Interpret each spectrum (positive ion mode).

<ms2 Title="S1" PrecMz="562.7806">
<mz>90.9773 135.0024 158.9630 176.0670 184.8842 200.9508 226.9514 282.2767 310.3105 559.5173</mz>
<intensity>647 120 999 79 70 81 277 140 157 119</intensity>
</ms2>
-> Reads as inorganic or metal-containing ion. Confidence 0.80. Eluted at 10.7 min.

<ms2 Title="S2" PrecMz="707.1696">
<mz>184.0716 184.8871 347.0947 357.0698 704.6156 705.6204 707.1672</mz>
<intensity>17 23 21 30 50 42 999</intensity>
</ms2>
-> Reads as siloxane background ion. This scan alone may not settle the call. Confidence 0.93. Eluted at 9.7 min.

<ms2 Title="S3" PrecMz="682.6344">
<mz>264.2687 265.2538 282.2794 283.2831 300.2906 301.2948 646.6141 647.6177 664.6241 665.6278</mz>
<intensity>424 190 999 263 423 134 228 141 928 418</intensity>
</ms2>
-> Losses from the precursor: H2O to 664.6241, 2 H2O to 646.6141. Fragment formulas: 664.6241 C42H82NO4+, 300.2906 C18H38NO2+, 282.2794 C18H36NO+, 264.2687 C18H34N+. Tentatively the lipid Cer 42:1;O4 (C42H83NO5, [M+H]+). Confidence 0.52. Eluted at 9.5 min.

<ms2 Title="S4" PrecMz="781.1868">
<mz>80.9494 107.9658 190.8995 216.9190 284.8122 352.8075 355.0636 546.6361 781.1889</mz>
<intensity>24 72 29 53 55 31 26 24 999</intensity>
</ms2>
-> Reads as siloxane background ion. This scan alone may not settle the call. Confidence 0.93. Eluted at 10.2 min.

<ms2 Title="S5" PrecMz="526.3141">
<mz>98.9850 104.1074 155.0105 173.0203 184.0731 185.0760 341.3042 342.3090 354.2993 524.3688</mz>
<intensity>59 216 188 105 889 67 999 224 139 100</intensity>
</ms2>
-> Tentatively the lipid LPS 18:0 (C24H48NO9P, [M+H]+). Confidence 0.58. Eluted at 7.6 min.

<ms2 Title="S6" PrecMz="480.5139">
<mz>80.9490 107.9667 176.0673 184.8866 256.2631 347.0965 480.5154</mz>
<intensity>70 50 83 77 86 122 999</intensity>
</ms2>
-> Ion formula probably C32H66NO+. Eluted at 10.7 min.

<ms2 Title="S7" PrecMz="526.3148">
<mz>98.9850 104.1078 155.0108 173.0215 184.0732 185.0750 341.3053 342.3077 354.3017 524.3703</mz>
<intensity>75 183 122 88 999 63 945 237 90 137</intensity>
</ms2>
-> Tentatively the lipid LPS 18:0 (C24H48NO9P, [M+H]+). Confidence 0.58. Eluted at 7.6 min.

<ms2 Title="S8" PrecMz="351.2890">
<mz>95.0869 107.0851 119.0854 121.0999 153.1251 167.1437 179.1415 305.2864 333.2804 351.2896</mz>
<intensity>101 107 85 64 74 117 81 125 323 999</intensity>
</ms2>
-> Likely formula C22H38O3 ([M+H]+, ion C22H39O3+). This scan alone may not settle the call. Confidence 0.86. Eluted at 8.7 min.
Possible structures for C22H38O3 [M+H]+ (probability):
- 3,4-Dimethyl-5-pentyl-2-furanundecanoic acid, CCCCCc1oc(CCCCCCCCCCC(=O)O)c(C)c1C: 0.36
- none of these: 0.64

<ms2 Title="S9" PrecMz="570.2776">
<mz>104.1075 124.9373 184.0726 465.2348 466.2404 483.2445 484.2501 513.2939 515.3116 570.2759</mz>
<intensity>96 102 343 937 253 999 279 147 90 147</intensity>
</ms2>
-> Fragments with one fitting formula: 104.1075 C5H14NO+. Tentative formulas, best first: C26H46NNaO9P+ 0.08. Eluted at 7.4 min.

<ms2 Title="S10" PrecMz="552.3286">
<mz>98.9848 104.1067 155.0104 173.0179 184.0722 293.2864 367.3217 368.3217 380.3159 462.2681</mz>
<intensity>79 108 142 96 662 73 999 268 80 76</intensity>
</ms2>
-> Tentatively the lipid LPS 20:1 (C26H50NO9P, [M+H]+). Confidence 0.61. Eluted at 7.6 min.

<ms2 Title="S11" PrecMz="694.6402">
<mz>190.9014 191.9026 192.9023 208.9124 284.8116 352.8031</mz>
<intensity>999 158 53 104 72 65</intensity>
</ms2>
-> Reads as inorganic or metal-containing ion. Confidence 0.80. Eluted at 10.0 min.

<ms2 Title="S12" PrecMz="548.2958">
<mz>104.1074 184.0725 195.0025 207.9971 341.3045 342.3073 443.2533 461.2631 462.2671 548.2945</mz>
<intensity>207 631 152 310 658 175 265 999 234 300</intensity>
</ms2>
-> Main product ions: 461.2631 C21H43NaO7P+, 443.2533 C21H41NaO6P+, 341.3045 C21H41O3+, 104.1074 C5H14NO+. Tentatively the lipid LPS 18:0 (C24H48NO9P, [M+Na]+). Confidence 0.59. Eluted at 7.4 min.

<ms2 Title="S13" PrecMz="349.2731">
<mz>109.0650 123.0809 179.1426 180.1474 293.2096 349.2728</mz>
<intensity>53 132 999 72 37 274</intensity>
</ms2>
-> Fragment formulas: 179.1426 C12H19O+, 123.0809 C8H11O+, 109.0650 C7H9O+. [M+H]+ of C22H36O3; a weak lead is 12,15-Epoxy-13,14-dimethyleicosa-10,12,14-trienoic acid, CCCCCc1oc(C=CCCCCCCCCC(=O)O)c(C)c1C or something close to it. Confidence 0.50. Eluted at 7.3 min.
Possible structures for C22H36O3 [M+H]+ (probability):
- 12,15-Epoxy-13,14-dimethyleicosa-10,12,14-trienoic acid, CCCCCc1oc(C=CCCCCCCCCC(=O)O)c(C)c1C: 0.50
- 10-(4-octylfuran-3-yl)dec-8-enoic acid, CCCCCCCCc1cocc1CC=CCCCCCCC(=O)O: 0.04
- none of these: 0.46

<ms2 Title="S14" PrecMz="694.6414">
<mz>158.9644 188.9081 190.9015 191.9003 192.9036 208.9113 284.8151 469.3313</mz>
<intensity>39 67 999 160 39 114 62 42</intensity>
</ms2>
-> Reads as inorganic or metal-containing ion. Confidence 0.80. Eluted at 10.1 min.

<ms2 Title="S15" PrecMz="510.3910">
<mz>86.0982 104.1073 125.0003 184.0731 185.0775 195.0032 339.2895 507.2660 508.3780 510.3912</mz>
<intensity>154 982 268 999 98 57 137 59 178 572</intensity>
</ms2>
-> Main product ions: 184.0731 C5H15NO4P+, 125.0003 C2H6O4P+, 104.1073 C5H14NO+. Probably LPC O-18:0, C26H56NO6P, as [M+H]+. Confidence 0.76. Eluted at 7.5 min.

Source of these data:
Sample origin: Kyphosus hawaiiensis
Acquired on: maXis
Preparation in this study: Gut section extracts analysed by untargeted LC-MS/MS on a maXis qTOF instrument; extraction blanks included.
This injection: treatment: Gracilaria diet; material: pyloric caeca; setting: farmed
Study: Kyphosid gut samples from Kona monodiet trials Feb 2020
